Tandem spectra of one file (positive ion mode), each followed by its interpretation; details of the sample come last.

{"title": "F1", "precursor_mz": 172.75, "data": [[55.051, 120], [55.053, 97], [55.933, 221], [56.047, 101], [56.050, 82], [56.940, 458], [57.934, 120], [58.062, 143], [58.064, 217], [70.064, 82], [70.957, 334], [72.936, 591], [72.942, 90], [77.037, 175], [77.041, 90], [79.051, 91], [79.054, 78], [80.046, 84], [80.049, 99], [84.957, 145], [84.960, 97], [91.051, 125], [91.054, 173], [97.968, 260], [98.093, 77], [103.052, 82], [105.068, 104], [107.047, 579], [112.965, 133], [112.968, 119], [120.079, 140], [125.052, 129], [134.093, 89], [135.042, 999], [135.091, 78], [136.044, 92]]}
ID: Not annotated. Retention time: 9.4 min.

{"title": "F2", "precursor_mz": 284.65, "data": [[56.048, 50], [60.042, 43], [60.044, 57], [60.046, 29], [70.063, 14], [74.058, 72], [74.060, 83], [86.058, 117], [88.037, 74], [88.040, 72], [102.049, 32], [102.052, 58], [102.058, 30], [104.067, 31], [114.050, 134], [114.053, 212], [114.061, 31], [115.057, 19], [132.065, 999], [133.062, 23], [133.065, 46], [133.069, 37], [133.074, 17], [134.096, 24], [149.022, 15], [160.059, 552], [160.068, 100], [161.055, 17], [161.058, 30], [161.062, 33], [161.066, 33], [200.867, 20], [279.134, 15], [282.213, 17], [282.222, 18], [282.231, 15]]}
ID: Small ions: 74.060 C3H8NO+. Retention time: 9.4 min.

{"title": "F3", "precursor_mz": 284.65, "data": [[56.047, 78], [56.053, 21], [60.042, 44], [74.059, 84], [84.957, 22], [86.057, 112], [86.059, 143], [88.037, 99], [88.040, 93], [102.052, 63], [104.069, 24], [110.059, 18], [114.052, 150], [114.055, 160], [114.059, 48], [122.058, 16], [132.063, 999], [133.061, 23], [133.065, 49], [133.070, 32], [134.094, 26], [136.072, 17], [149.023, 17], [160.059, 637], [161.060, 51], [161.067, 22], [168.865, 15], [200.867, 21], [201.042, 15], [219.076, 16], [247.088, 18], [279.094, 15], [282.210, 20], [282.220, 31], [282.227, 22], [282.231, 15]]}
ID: Unassigned. Retention time: 9.4 min.

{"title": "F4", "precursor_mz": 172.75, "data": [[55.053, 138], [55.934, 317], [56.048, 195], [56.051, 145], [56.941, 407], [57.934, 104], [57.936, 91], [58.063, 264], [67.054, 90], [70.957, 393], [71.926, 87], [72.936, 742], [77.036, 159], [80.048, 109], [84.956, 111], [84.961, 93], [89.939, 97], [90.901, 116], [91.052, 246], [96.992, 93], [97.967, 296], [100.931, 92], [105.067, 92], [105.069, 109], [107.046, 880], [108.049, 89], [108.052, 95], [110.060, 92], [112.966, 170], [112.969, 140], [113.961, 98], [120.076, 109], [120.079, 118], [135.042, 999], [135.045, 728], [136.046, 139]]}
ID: Unassigned. Retention time: 9.3 min.

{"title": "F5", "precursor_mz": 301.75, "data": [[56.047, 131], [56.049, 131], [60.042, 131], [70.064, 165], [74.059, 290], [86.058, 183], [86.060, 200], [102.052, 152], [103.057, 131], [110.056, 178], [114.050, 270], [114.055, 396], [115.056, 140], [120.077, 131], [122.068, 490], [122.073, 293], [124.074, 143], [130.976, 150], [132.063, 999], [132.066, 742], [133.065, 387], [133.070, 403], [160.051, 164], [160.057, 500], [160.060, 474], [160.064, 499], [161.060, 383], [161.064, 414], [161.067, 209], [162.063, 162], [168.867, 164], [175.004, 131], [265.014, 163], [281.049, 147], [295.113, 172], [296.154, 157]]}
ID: Small ions: 86.060 C4H8NO+, 56.049 C3H6N+. Retention time: 9.4 min.

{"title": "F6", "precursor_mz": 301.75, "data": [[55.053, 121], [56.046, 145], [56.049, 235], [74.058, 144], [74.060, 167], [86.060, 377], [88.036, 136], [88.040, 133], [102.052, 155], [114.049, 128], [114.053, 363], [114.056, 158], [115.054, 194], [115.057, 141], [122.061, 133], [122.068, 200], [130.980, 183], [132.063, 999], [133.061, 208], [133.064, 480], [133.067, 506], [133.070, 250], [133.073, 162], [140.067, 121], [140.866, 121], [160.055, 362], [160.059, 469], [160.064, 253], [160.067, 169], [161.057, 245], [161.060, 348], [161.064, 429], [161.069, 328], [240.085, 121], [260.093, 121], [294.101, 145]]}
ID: Small ions: 88.040 C3H6NO2+, 86.060 C4H8NO+, 74.060 C3H8NO+, 56.049 C3H6N+. Retention time: 9.4 min.

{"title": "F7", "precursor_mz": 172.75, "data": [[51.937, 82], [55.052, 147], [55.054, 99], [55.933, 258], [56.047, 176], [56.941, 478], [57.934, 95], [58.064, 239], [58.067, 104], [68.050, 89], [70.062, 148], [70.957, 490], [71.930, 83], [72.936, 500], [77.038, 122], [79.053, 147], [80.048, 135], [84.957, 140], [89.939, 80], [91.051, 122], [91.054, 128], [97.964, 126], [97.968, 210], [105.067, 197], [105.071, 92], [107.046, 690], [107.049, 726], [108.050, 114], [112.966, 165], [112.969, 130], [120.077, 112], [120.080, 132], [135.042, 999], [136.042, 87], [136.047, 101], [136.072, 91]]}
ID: Unknown. Retention time: 9.4 min.

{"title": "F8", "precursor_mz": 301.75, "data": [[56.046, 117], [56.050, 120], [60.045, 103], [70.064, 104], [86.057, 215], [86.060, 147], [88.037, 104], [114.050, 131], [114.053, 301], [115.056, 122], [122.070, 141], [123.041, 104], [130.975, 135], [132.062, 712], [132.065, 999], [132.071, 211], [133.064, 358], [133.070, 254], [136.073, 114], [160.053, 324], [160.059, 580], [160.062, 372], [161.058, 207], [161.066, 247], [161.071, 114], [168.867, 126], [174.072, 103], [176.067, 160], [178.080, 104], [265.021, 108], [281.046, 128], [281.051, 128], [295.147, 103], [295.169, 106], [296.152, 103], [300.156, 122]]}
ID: Small ions: 86.060 C4H8NO+, 56.050 C3H6N+. Retention time: 9.4 min.

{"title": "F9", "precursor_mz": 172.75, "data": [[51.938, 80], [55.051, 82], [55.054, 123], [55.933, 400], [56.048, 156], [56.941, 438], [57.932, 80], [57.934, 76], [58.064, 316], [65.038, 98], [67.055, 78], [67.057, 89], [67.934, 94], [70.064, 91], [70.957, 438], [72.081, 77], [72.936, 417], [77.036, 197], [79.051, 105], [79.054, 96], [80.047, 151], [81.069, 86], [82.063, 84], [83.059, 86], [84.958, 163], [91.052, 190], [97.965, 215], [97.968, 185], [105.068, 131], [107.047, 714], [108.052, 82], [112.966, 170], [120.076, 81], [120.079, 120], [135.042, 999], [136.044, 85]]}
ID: Unknown. Retention time: 9.4 min.

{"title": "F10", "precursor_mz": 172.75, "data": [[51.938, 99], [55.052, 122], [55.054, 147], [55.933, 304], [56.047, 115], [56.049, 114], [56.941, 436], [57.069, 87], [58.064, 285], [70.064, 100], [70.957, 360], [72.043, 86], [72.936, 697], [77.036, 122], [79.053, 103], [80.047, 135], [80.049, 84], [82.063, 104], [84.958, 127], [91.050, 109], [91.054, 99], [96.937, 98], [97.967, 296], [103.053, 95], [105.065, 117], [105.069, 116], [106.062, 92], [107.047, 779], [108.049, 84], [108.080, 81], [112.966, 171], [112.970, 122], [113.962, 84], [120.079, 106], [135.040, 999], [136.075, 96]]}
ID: No confident match or formula. Retention time: 9.4 min.

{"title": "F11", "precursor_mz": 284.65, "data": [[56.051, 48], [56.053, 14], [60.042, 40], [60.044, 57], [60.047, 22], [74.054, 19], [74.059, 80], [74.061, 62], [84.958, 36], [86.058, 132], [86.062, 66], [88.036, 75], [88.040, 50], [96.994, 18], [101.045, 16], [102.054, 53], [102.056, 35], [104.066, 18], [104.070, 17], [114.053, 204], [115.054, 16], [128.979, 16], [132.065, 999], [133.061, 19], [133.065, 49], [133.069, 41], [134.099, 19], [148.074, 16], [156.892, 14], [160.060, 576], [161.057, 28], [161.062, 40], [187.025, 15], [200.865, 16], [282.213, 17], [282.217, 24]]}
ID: Unknown. Retention time: 9.4 min.

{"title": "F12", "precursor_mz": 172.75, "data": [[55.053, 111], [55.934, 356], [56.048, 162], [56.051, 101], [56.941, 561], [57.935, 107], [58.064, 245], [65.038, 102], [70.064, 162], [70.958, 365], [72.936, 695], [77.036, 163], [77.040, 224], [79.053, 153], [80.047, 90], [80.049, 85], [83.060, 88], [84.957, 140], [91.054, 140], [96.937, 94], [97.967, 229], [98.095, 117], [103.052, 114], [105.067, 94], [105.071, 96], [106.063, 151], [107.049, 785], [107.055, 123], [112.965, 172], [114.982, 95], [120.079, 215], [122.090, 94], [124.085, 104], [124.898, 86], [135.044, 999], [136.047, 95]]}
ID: Unassigned. Retention time: 9.4 min.

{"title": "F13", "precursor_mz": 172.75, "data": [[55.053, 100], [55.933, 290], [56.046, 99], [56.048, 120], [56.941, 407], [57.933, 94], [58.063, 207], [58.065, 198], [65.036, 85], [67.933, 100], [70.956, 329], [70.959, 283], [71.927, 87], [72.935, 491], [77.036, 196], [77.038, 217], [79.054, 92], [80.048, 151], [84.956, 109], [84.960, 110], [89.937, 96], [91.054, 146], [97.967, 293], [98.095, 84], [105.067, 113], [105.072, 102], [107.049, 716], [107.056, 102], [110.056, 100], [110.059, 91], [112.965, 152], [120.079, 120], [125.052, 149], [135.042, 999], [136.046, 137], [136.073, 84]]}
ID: Not annotated. Retention time: 9.4 min.

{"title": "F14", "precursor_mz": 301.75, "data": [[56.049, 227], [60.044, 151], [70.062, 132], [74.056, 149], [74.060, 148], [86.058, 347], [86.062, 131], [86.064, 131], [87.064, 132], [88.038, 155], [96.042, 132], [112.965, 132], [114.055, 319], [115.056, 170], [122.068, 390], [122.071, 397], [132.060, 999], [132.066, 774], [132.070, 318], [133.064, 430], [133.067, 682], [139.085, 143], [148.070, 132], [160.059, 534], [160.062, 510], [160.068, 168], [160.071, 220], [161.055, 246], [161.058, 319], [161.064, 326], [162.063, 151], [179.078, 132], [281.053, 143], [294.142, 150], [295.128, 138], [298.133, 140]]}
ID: Small ions: 74.060 C3H8NO+, 56.049 C3H6N+. Retention time: 9.4 min.

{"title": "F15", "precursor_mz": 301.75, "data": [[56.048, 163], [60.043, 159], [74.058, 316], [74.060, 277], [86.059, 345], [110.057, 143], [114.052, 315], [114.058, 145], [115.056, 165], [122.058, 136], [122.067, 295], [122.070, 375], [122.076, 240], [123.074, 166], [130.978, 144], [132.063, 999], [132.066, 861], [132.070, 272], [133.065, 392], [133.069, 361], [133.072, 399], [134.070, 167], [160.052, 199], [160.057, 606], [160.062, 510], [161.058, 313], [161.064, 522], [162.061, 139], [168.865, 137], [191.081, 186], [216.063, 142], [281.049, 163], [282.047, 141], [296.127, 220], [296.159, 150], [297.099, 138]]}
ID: Small ions: 74.060 C3H8NO+. Retention time: 9.4 min.

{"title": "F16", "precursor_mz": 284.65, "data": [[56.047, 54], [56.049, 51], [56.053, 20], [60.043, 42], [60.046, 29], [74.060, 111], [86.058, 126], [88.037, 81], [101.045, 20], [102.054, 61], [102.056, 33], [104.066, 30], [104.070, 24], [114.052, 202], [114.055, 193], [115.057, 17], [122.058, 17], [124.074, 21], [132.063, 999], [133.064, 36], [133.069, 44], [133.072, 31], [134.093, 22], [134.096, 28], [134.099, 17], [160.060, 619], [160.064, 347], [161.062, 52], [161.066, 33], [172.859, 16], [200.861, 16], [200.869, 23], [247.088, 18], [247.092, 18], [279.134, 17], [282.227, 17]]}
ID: Small ions: 74.060 C3H8NO+, 56.049 C3H6N+. Retention time: 9.4 min.

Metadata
Study organism: Water
Preparation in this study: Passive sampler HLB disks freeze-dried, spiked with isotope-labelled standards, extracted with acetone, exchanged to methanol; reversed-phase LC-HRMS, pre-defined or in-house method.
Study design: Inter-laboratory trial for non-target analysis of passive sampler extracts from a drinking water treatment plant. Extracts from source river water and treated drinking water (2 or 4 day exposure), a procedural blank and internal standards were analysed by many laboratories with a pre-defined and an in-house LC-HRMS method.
Method: in-house method, reversed-phase LC-HRMS
Material: drinking water passive sampler extract
Tags: Network
